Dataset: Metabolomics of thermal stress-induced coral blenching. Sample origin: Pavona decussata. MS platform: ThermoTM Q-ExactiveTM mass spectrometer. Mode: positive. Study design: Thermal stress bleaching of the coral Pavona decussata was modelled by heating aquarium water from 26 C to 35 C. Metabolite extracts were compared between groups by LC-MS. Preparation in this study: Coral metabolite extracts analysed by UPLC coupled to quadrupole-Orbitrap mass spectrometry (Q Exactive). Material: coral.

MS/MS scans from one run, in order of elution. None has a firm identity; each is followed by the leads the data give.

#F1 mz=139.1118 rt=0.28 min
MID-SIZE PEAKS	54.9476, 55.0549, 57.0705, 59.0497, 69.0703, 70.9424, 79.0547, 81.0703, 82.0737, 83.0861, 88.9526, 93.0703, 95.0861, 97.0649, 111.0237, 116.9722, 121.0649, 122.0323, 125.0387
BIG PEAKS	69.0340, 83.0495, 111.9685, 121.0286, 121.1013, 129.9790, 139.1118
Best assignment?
Ion formula C9H15O+; adduct and structure open.

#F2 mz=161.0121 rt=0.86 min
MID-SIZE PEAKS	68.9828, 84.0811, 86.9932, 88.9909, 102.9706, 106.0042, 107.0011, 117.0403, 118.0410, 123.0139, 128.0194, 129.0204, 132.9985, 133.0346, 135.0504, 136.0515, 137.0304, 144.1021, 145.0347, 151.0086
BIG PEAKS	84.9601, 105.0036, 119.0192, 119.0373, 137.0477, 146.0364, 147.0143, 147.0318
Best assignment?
No confident formula. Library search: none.

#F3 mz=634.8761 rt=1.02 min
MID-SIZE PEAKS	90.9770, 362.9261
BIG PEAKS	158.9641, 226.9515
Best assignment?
Likely inorganic or metal-containing ion.

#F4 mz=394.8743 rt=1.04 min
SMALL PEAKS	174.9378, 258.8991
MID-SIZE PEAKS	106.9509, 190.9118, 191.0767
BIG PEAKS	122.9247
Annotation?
Likely inorganic or metal-containing ion.

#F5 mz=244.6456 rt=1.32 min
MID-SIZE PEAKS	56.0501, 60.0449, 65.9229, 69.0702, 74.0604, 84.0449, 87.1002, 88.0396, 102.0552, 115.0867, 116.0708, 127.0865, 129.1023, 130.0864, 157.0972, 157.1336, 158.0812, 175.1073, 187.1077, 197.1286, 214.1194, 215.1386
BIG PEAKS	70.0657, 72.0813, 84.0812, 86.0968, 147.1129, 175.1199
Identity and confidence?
No confident formula. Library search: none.

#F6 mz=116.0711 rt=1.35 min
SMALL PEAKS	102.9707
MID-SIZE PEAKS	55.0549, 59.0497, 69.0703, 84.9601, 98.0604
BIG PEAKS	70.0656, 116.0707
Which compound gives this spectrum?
Ion C5H10NO2+, likely [M+H]+ of C5H9NO2; structure open.
Annotated peaks: m/z 116.0707 C5H10NO2+ precursor | m/z 98.0604 C5H8NO+ loss of H2O | m/z 70.0656 C4H8N+ loss of CH2O2 | m/z 59.0497 C3H7O+ loss of C2H3NO | m/z 55.0549 C4H7+ loss of CH3NO2
Ranked candidates for C5H9NO2 [M+H]+: 0.23 Proline, O=C(O)C1CCCN1 | 0.06 4-iminopentanoic acid, CC(=N)CCC(=O)O | 0.71 other

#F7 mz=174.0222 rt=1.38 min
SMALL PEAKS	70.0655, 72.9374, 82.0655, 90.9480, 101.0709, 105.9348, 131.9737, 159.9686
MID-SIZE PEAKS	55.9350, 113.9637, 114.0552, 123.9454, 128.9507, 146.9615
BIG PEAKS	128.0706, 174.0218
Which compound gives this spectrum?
Likely inorganic or metal-containing ion.

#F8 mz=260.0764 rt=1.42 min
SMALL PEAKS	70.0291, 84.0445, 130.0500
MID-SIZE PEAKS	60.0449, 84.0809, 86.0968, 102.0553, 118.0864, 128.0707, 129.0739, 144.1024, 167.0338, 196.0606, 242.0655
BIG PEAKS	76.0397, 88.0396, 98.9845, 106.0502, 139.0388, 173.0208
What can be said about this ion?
Tentative composition C10H14NO7+.
Annotated peaks: m/z 242.0655 C10H12NO6+ loss of H2O | m/z 196.0606 C9H10NO4+ loss of CH2O2 + H2O | m/z 167.0338 C8H7O4+ loss of C2H7NO3 | m/z 144.1024 C7H14NO2+ | m/z 139.0388 C7H7O3+ | m/z 130.0500 C5H8NO3+ | m/z 128.0707 C6H10NO2+ | m/z 106.0502 C3H8NO3+ | m/z 102.0553 C4H8NO2+ | m/z 88.0396 C3H6NO2+ | m/z 84.0809 C5H10N+ | m/z 84.0445 C4H6NO+ | m/z 76.0397 C2H6NO2+ | m/z 70.0291 C3H4NO+ | m/z 60.0449 C2H6NO+

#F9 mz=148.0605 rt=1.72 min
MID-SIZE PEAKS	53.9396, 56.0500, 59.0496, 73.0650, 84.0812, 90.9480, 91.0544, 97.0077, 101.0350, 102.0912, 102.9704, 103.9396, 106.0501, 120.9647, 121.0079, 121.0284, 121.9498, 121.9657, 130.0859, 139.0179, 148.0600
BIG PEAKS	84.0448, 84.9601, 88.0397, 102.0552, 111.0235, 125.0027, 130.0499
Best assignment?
Ion C5H10NO4+, likely [M+H]+ of C5H9NO4; structure open.

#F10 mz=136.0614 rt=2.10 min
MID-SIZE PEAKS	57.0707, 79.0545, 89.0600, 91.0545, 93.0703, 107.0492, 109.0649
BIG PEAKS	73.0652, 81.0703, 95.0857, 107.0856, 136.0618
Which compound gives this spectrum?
By mass alone: 107.0492 C7H7O+, 91.0545 C7H7+, 89.0600 C4H9O2+, 79.0545 C6H7+, 73.0652 C4H9O+. Possible markers: 91.0545 (benzyl or tropylium). No confident formula. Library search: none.

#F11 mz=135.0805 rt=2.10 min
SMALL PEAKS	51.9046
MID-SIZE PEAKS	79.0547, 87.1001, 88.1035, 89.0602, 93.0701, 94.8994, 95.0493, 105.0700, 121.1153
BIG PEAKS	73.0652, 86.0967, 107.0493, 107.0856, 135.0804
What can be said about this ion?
Neutral losses: CO to 107.0856, C2H4 to 107.0493, C2H2O to 93.0701. By mass alone: 107.0856 C8H11+, 107.0493 C7H7O+, 105.0700 C8H9+, 95.0493 C6H7O+, 93.0701 C7H9+, 86.0967 C5H12N+, 79.0547 C6H7+. Possible markers: 86.0967 (leucine or isoleucine immonium). No confident formula. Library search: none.

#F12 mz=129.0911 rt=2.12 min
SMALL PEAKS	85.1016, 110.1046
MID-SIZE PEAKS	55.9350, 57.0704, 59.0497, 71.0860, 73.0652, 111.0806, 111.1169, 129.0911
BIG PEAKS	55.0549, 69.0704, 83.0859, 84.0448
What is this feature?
Ion C7H13O2+, likely [M+H]+ of C7H12O2; structure open.
Annotated peaks: m/z 129.0911 C7H13O2+ precursor | m/z 111.0806 C7H11O+ loss of H2O | m/z 85.1016 C6H13+ loss of CO2 | m/z 83.0859 C6H11+ loss of CH2O2 | m/z 73.0652 C4H9O+ loss of C3H4O | m/z 71.0860 C5H11+ loss of C2H2O2 | m/z 69.0704 C5H9+ loss of C2H4O2 | m/z 59.0497 C3H7O+ loss of C4H6O | m/z 57.0704 C4H9+ loss of C3H4O2 | m/z 55.0549 C4H7+ loss of C3H6O2

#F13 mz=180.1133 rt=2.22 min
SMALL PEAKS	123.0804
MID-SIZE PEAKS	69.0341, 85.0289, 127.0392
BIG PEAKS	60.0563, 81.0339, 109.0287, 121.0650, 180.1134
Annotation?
Ion C9H14N3O+, likely [M+H]+ of C9H13N3O; structure open.
Annotated peaks: m/z 180.1134 C9H14N3O+ precursor | m/z 123.0804 C8H11O+ loss of CH3N3 | m/z 121.0650 C8H9O+ loss of CH5N3 | m/z 81.0339 C5H5O+ loss of C4H9N3 | m/z 69.0341 C4H5O+

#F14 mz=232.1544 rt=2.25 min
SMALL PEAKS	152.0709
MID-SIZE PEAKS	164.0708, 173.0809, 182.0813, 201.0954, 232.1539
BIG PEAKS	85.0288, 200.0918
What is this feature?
Ion formula C11H22NO4+; adduct and structure open. Much of the strong signal is not assigned to this ion.

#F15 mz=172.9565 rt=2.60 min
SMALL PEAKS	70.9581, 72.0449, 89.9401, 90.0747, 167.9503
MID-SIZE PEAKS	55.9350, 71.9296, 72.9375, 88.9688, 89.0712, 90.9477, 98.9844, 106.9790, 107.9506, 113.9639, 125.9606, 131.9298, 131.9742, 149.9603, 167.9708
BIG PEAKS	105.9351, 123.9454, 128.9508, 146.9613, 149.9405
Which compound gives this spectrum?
Likely inorganic or metal-containing ion.

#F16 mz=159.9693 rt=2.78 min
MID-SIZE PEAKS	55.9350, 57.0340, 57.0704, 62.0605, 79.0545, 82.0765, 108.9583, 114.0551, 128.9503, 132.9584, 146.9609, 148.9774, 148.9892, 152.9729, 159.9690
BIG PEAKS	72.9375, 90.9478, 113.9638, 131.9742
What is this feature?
Likely inorganic or metal-containing ion.

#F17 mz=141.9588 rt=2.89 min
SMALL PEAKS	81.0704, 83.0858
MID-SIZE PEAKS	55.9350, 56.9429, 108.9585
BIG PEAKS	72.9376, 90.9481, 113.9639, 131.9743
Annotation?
Likely inorganic or metal-containing ion.

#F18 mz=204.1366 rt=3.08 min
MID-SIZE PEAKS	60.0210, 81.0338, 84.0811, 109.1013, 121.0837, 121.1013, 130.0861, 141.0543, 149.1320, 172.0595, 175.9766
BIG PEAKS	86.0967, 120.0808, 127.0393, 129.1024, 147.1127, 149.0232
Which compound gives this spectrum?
By mass alone: 121.1013 C9H13+, 120.0808 C8H10N+, 109.1013 C8H13+, 86.0967 C5H12N+, 84.0811 C5H10N+, 81.0338 C5H5O+. Possible markers: 120.0808 (phenylalanine immonium), 86.0967 (leucine or isoleucine immonium), 84.0811 (lysine or pipecolate immonium). No confident formula. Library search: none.

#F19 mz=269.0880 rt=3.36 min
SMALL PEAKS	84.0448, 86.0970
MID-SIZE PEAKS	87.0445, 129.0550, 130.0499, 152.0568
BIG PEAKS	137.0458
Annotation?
Ion C10H13N4O5+, likely [M+H]+ of C10H12N4O5; structure open.
Annotated peaks: m/z 137.0458 C5H5N4O+ | m/z 130.0499 C5H8NO3+ | m/z 129.0550 C6H9O3+ | m/z 87.0445 C4H7O2+ | m/z 84.0448 C4H6NO+
Ranked candidates for C10H12N4O5 [M+H]+: 0.33 Allopurinol riboside, OCC1OC(n2ncc3c(O)ncnc32)C(O)C1O | 0.07 Inosine, O=c1nc[nH]c2c1ncn2C1OC(CO)C(O)C1O | 0.60 other
